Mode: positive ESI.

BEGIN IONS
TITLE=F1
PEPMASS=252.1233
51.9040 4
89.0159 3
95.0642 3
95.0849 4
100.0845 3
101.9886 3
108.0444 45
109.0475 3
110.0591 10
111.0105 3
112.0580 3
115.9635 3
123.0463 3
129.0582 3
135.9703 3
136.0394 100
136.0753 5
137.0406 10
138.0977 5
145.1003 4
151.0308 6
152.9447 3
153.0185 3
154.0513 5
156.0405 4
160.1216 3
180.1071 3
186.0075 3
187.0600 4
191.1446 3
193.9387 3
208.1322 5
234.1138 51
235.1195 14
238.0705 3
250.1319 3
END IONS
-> C13H18NO4+; most likely C13H17NO4 as [M+H]+. No structure assigned. Class: Benzene and substituted derivatives. (p = 0.95). Retention 6.0 min.
Peak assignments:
- m/z 95.0849 C7H11+ loss of C6H7NO4
- m/z 108.0444 C6H6NO+ loss of C7H12O3
- m/z 110.0591 C6H8NO+ loss of C7H10O3
- m/z 136.0394 C7H6NO2+ loss of C6H12O2
- m/z 136.0753 C8H10NO+ loss of C5H8O3
- m/z 154.0513 C7H8NO3+ loss of C6H10O
- m/z 208.1322 C12H18NO2+ loss of CO2
- m/z 234.1138 C13H16NO3+ loss of H2O
Chance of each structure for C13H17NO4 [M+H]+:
- 2-hydroxy-5-(3-methylpentanoylamino)benzoic acid, CCC(C)CC(=O)Nc1ccc(O)c(C(=O)O)c1 (18%)
- 5-(hexanoylamino)-2-hydroxybenzoic acid, CCCCCC(=O)Nc1ccc(O)c(C(=O)O)c1 (14%)
- none of these (68%)

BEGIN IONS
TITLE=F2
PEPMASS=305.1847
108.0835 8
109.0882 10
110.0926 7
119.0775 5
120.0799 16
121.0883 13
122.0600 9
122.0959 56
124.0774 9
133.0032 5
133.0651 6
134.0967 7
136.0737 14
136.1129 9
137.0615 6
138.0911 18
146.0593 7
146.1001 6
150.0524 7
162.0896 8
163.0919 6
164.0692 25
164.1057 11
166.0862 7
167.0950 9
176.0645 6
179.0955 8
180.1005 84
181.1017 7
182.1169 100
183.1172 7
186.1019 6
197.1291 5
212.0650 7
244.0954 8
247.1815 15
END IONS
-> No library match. Candidate ion formulas, none certain: C17H25N2O3+ (score 0.47, explains 87%). Low-mass fragments fit 136.1129 C9H14N+. Retention 5.9 min.

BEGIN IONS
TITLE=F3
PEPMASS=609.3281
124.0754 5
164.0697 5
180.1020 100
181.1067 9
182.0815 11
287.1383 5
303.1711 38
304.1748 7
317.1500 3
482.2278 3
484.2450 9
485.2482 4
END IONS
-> C33H45N4O7+; most likely C33H44N4O7 as [M+H]+. No structure assigned. (p = 0.86). Retention 6.0 min.
Peak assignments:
- m/z 124.0754 C7H10NO+
- m/z 164.0697 C9H10NO2+
- m/z 180.1020 C10H14NO2+
- m/z 182.0815 C9H12NO3+
- m/z 287.1383 C16H19N2O3+
Chance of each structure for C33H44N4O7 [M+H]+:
- CCC1=C(C)C(Cc2[nH]c(Cc3[nH]c(CC4NC(=O)C(C)=C4CCO)c(C)c3CCC(=O)O)c(CCC(=O)O)c2C)NC1=O (30%)
- CC=C1C(=O)NC(Cc2[nH]c(Cc3[nH]c(=CC4NC(=O)C(C)C4CC)c(=CO)c3CCC(=O)O)c(CCC(=O)O)c2C)C1C (4%)
- CCC1C(=O)NC(Cc2[nH]c(Cc3[nH]c(C=C4NC(=O)C(C)C4CC)c(C)c3CCC(=O)O)c(CCC(=O)O)c2C)C1=CO (4%)
- none of these (62%)

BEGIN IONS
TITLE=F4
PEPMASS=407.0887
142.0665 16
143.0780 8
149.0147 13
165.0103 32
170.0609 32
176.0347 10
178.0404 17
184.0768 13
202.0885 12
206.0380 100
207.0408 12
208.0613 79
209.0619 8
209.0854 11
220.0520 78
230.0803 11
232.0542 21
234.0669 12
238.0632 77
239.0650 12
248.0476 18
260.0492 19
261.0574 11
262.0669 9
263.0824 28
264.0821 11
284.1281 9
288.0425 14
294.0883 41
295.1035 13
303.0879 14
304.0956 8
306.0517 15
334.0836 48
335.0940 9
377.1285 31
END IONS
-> Ion formula probably C21H15N2O7+. This ion alone may not settle the call. (p = 0.81). Retention 6.0 min.
Peak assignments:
- m/z 142.0665 C10H8N+
- m/z 170.0609 C11H8NO+
- m/z 176.0347 C9H6NO3+
- m/z 184.0768 C12H10NO+
- m/z 263.0824 C16H11N2O2+ loss of C5H4O5
- m/z 304.0956 C19H14NO3+ loss of C2HNO4
- m/z 335.0940 C20H15O5+ loss of CN2O2

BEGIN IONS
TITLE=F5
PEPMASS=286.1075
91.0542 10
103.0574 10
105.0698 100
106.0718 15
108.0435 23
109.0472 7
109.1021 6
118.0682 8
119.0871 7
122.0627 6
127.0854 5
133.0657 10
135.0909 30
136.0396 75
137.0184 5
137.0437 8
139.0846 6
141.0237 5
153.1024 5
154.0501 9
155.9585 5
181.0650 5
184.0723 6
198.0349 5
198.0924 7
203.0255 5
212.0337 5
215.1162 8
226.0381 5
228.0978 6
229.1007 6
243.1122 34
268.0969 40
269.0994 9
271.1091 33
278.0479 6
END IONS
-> C16H16NO4+; most likely C16H15NO4 as [M+H]+. No structure assigned. (p = 0.81). Retention 6.0 min.
Peak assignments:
- m/z 91.0542 C7H7+ loss of C9H9NO4
- m/z 105.0698 C8H9+ loss of C8H7NO4
- m/z 108.0435 C6H6NO+ loss of C10H10O3
- m/z 133.0657 C9H9O+ loss of C7H7NO3
- m/z 136.0396 C7H6NO2+ loss of C9H10O2
- m/z 154.0501 C7H8NO3+ loss of C9H8O
- m/z 181.0650 C13H9O+ loss of C3H7NO3
- m/z 198.0924 C13H12NO+ loss of C3H4O3
- m/z 268.0969 C16H14NO3+ loss of H2O

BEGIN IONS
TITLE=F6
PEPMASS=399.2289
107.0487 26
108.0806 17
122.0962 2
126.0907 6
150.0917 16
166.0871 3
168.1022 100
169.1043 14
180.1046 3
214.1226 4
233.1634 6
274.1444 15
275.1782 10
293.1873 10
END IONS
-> C23H31N2O4+; most likely C23H30N2O4 as [M+H]+. No structure assigned. (p = 0.84). Retention 6.1 min.
Peak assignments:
- m/z 107.0487 C7H7O+
- m/z 108.0806 C7H10N+
- m/z 126.0907 C7H12NO+
- m/z 150.0917 C9H12NO+
- m/z 168.1022 C9H14NO2+
- m/z 214.1226 C14H16NO+ loss of C9H15NO3
- m/z 233.1634 C14H21N2O+ loss of C9H10O3
- m/z 274.1444 C16H20NO3+ loss of C7H11NO
- m/z 275.1782 C21H23+ loss of C2H8N2O4

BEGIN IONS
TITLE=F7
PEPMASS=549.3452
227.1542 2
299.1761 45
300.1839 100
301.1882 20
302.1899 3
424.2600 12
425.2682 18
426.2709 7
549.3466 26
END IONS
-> C32H45N4O4+; most likely C32H44N4O4 as [M+H]+. No structure assigned. Class: Tetrapyrroles and derivatives. A better scan would help confirm this. (p = 0.86). Retention 6.1 min.
Peak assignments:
- m/z 425.2682 C27H37O4+ loss of C5H8N4
- m/z 549.3466 precursor

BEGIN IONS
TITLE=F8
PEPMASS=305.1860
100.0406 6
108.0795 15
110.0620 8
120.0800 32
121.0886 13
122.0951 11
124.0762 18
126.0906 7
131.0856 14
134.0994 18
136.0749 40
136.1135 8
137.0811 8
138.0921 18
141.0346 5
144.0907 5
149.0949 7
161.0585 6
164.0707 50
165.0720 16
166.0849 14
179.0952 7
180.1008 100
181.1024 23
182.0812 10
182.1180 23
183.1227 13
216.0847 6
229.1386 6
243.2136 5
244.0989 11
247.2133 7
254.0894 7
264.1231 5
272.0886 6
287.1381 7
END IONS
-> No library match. Candidate ion formulas, none certain: C17H25N2O3+ (score 0.44, explains 81%). Low-mass fragments fit 136.1135 C9H14N+, 100.0406 C4H6NO2+. Retention 5.9 min.

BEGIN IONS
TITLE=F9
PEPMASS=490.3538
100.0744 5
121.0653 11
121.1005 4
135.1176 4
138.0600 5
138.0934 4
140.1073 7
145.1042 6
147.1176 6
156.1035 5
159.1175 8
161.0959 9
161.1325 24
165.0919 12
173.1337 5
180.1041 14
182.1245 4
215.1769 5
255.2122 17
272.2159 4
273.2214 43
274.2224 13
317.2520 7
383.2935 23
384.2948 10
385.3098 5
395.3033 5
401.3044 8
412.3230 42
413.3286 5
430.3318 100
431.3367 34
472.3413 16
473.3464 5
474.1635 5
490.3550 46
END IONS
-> Ion formula probably C29H48NO5+. A better scan would help confirm this. (p = 0.76). Retention 6.2 min.
Peak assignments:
- m/z 100.0744 C5H10NO+
- m/z 121.0653 C8H9O+
- m/z 121.1005 C9H13+
- m/z 135.1176 C10H15+
- m/z 140.1073 C8H14NO+
- m/z 147.1176 C11H15+
- m/z 159.1175 C12H15+
- m/z 161.0959 C11H13O+
- m/z 161.1325 C12H17+
- m/z 165.0919 C10H13O2+
- m/z 173.1337 C13H17+
- m/z 215.1769 C16H23+
- m/z 255.2122 C19H27+
- m/z 273.2214 C19H29O+
- m/z 383.2935 C26H39O2+ loss of C3H9NO3
- m/z 385.3098 C26H41O2+ loss of C3H7NO3
- m/z 401.3044 C26H41O3+ loss of C3H7NO2
- m/z 412.3230 C27H42NO2+ loss of C2H6O3
- m/z 430.3318 C27H44NO3+ loss of C2H4O2
- m/z 472.3413 C29H46NO4+ loss of H2O
- m/z 490.3550 precursor

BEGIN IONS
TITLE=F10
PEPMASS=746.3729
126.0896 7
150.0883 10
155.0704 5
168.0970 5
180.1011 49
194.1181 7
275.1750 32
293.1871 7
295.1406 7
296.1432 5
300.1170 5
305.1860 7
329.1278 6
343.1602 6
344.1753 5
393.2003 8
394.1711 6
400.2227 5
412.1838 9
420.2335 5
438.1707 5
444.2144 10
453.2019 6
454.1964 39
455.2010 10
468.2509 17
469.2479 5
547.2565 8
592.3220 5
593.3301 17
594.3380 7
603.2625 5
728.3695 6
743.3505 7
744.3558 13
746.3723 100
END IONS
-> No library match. Candidate ion formulas, none certain: C39H56NO13+ (score 0.13, explains 100%). Retention 5.9 min.

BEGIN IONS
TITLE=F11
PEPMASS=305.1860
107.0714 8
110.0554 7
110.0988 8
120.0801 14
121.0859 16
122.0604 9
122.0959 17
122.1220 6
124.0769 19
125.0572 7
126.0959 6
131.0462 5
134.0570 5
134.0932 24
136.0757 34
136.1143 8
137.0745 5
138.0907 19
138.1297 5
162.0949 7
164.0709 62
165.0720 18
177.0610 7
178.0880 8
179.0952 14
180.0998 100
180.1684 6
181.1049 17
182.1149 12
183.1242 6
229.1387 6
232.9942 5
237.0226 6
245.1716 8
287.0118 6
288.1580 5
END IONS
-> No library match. Candidate ion formulas, none certain: C17H25N2O3+ (score 0.86, explains 74%). If right, neutral C17H24N2O3, [M+H]+. If C17H25N2O3+: peaks explained: 288.1580 C17H22NO3+, 182.1149 C10H16NO2+, 180.0998 C10H14NO2+, 164.0709 C9H10NO2+, 138.0907 C8H12NO+, 136.0757 C8H10NO+, 131.0462 C4H7N2O3+, 124.0769 C7H10NO+, 122.0959 C8H12N+, 122.0604 C7H8NO+, 121.0859 C5H13O3+, 120.0801 C8H10N+, 107.0714 C4H11O3+. Retention 5.9 min.

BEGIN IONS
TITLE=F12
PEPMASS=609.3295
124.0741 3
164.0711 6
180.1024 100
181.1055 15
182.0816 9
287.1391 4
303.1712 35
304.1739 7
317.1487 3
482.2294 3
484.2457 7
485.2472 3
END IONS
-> C33H45N4O7+; most likely C33H44N4O7 as [M+H]+. No structure assigned. Class: Tetrapyrroles and derivatives. (p = 0.87). Retention 6.1 min.
Peak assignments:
- m/z 164.0711 C9H10NO2+
- m/z 180.1024 C10H14NO2+
- m/z 182.0816 C9H12NO3+
Chance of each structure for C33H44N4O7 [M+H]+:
- CCC1=C(C)C(Cc2[nH]c(Cc3[nH]c(CC4NC(=O)C(C)=C4CCO)c(C)c3CCC(=O)O)c(CCC(=O)O)c2C)NC1=O (30%)
- CC=C1C(=O)NC(Cc2[nH]c(Cc3[nH]c(=CC4NC(=O)C(C)C4CC)c(=CO)c3CCC(=O)O)c(CCC(=O)O)c2C)C1C (4%)
- CCC1C(=O)NC(Cc2[nH]c(Cc3[nH]c(C=C4NC(=O)C(C)C4CC)c(C)c3CCC(=O)O)c(CCC(=O)O)c2C)C1=CO (4%)
- none of these (62%)

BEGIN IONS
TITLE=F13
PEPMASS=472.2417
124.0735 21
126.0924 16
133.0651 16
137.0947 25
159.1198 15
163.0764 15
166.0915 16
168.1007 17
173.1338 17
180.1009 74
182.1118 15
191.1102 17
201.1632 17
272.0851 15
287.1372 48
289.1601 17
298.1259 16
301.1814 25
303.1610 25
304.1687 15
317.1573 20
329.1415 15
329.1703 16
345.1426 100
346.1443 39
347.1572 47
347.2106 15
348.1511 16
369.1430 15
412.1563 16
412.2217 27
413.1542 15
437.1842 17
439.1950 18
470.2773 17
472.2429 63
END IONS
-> C25H34N3O6+; most likely C25H33N3O6 as [M+H]+. No structure assigned. A better scan would help confirm this. (p = 0.83). Retention 5.9 min.
Peak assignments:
- m/z 124.0735 C7H10NO+
- m/z 126.0924 C7H12NO+
- m/z 133.0651 C9H9O+
- m/z 137.0947 C9H13O+
- m/z 163.0764 C10H11O2+
- m/z 168.1007 C9H14NO2+
- m/z 173.1338 C13H17+
- m/z 180.1009 C10H14NO2+
- m/z 182.1118 C5H16N3O4+
- m/z 201.1632 C15H21+
- m/z 272.0851 C10H14N3O6+
- m/z 287.1372 C16H19N2O3+ loss of C9H15NO3
- m/z 289.1601 C21H21O+ loss of C4H13N3O5
- m/z 298.1259 C14H20NO6+ loss of C11H14N2
- m/z 304.1687 C21H22NO+ loss of C4H12N2O5
- m/z 345.1426 C18H21N2O5+ loss of C7H13NO
- m/z 347.1572 C18H23N2O5+ loss of C7H11NO
- m/z 347.2106 C23H27N2O+ loss of C2H7NO5
- m/z 348.1511 C17H22N3O5+ loss of C8H12O
- m/z 369.1430 C20H21N2O5+ loss of C5H13NO
- m/z 412.2217 C23H30N3O4+ loss of C2H4O2
- m/z 472.2429 precursor

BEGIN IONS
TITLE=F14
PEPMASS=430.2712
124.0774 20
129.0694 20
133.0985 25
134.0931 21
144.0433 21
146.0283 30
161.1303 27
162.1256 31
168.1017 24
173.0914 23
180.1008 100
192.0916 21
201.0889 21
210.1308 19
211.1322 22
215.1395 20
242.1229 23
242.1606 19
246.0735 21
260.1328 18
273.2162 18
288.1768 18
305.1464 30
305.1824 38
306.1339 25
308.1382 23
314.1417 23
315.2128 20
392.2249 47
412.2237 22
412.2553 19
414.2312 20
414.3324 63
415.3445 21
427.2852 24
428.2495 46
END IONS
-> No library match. No confident formula. Retention 6.1 min.

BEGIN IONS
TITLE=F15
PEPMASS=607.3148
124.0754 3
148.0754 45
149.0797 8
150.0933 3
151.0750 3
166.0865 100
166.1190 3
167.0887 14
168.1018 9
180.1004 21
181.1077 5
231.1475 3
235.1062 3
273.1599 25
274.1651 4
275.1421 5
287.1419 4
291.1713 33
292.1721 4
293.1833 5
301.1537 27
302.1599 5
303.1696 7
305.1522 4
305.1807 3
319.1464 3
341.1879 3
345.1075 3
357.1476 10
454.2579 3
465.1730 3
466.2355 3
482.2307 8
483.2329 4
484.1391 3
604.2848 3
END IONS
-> Ion formula probably C33H43N4O7+. Class: Tetrapyrroles and derivatives. (p = 0.88). Retention 6.4 min.
Peak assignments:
- m/z 148.0754 C9H10NO+
- m/z 166.0865 C9H12NO2+
- m/z 168.1018 C9H14NO2+
- m/z 180.1004 C10H14NO2+
- m/z 275.1421 C20H19O+
- m/z 301.1537 C17H21N2O3+
- m/z 303.1696 C17H23N2O3+

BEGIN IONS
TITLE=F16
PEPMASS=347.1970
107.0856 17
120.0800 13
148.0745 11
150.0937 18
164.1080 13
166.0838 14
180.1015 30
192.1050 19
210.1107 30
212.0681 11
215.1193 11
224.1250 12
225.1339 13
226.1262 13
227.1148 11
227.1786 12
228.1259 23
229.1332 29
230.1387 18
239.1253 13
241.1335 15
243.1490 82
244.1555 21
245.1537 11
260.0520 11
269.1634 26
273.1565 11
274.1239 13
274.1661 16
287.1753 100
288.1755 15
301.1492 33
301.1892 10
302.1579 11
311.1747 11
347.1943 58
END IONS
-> Ion formula probably C19H27N2O4+. (p = 0.66). Retention 6.2 min.
Peak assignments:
- m/z 107.0856 C8H11+
- m/z 120.0800 C8H10N+
- m/z 148.0745 C9H10NO+ loss of C10H17NO3
- m/z 164.1080 C10H14NO+ loss of C9H13NO3
- m/z 166.0838 C9H12NO2+ loss of C10H15NO2
- m/z 180.1015 C10H14NO2+ loss of C9H13NO2
- m/z 210.1107 C11H16NO3+ loss of C8H11NO
- m/z 215.1193 C13H15N2O+ loss of C6H12O3
- m/z 224.1250 C12H18NO3+ loss of C7H9NO
- m/z 227.1786 C17H23+ loss of C2H4N2O4
- m/z 229.1332 C14H17N2O+ loss of C5H10O3
- m/z 230.1387 C11H20NO4+ loss of C8H7N
- m/z 239.1253 C13H19O4+ loss of C6H8N2
- m/z 241.1335 C15H17N2O+ loss of C4H10O3
- m/z 243.1490 C15H19N2O+ loss of C4H8O3
- m/z 244.1555 C12H22NO4+ loss of C7H5N
- m/z 269.1634 C17H21N2O+ loss of C2H6O3
- m/z 273.1565 C16H21N2O2+ loss of C3H6O2
- m/z 287.1753 C17H23N2O2+ loss of C2H4O2
- m/z 301.1892 C18H25N2O2+ loss of CH2O2
- m/z 311.1747 C19H23N2O2+ loss of 2 H2O
- m/z 347.1943 precursor

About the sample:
Source: Homo sapiens
Instrument: maXis
Study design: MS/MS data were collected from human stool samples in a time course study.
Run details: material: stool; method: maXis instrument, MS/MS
Study: Human Stool Study from Human Stool
Accession: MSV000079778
